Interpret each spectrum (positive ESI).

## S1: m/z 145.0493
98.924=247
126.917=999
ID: Ion formula probably C6H9O4+. A better scan would help confirm this. Some main peaks are unassigned, so the spectrum may be mixed. It comes off at 16.9 min. CE 35.

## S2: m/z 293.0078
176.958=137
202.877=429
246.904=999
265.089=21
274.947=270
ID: Likely inorganic or metal-containing ion. It comes off at 17.1 min. CE 35.

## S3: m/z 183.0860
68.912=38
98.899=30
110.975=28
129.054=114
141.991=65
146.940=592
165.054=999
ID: Ion formula probably C6H15O6+. Some main peaks are unassigned, so the spectrum may be mixed. It comes off at 17.1 min. CE 35.

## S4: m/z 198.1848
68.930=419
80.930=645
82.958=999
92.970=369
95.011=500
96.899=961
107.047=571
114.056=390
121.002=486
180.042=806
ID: Ion formula probably C12H24NO+. Some main peaks are unassigned, so the spectrum may be mixed. The spectrum may be mixed. It comes off at 17.2 min. CE 35.

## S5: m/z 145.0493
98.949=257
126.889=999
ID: Ion formula probably C6H9O4+. Some main peaks are unassigned, so the spectrum may be mixed. It comes off at 17.3 min. CE 35.

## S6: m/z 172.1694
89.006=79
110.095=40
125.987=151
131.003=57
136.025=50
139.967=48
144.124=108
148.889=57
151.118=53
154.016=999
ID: Ion formula probably C10H22NO+. A better scan would help confirm this. Some main peaks are unassigned, so the spectrum may be mixed. It comes off at 17.4 min. CE 35.

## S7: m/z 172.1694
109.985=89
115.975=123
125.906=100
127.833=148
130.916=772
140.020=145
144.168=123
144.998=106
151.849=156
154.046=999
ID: Ion formula probably C10H22NO+. Some main peaks are unassigned, so the spectrum may be mixed. It comes off at 17.8 min. CE 35.

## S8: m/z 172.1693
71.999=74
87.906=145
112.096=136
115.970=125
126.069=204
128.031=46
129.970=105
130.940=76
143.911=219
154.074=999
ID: Ion formula probably C10H22NO+. Some main peaks are unassigned, so the spectrum may be mixed. The spectrum may be mixed. It comes off at 18.1 min. CE 35.

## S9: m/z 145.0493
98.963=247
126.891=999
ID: Ion formula probably C6H9O4+. Some main peaks are unassigned, so the spectrum may be mixed. It comes off at 18.2 min. CE 35.

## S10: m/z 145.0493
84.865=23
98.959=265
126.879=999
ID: Ion formula probably C6H9O4+. This ion alone may not settle the call. Some main peaks are unassigned, so the spectrum may be mixed. It comes off at 18.5 min. CE 35.

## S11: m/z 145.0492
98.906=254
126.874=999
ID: Ion formula probably C6H9O4+. This ion alone may not settle the call. Some main peaks are unassigned, so the spectrum may be mixed. It comes off at 18.6 min. CE 35.

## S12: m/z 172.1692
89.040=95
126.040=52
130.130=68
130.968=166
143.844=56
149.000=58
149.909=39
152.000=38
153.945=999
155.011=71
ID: Ion formula probably C10H22NO+. Some main peaks are unassigned, so the spectrum may be mixed. The spectrum may be mixed. It comes off at 18.6 min. CE 35.

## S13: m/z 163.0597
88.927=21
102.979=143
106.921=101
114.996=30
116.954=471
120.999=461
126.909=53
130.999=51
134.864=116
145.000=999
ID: The ion is C6H11O5+. A better scan would help confirm this. Some main peaks are unassigned, so the spectrum may be mixed. The spectrum may be mixed. It comes off at 18.7 min. CE 35.

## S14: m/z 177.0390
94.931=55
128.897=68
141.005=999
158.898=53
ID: Ion formula probably C6H9O6+. This ion alone may not settle the call. Some main peaks are unassigned, so the spectrum may be mixed. The spectrum may be mixed. It comes off at 18.8 min. CE 35.

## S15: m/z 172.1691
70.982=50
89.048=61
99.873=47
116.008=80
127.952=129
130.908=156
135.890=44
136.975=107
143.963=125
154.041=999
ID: Ion formula probably C10H22NO+. A better scan would help confirm this. Some main peaks are unassigned, so the spectrum may be mixed. It comes off at 19.0 min. CE 35.

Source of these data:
Listed for the study as a whole: Petroselinum crispum, blank sample
Instrument: LTQ-FT (Thermo Fisher Scientific)
Sample metadata: treatment: greenhouse grown, 15N labeled; cultivar: Paramount; tissue: shoot; organism: Petroselinum crispum
Title: LC-MS analysis of parsley
